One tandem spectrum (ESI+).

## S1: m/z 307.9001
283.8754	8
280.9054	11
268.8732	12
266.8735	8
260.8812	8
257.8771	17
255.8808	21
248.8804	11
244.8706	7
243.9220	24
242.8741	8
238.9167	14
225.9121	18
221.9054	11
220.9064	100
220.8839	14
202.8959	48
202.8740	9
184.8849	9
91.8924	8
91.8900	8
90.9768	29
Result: Reads as inorganic or metal-containing ion. It comes off at 8.4 min.

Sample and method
Species: Homo sapiens
Acquired on: Q Exactive
Material: serum
Project: U19 T1000 Serum Untargeted Metabolomics
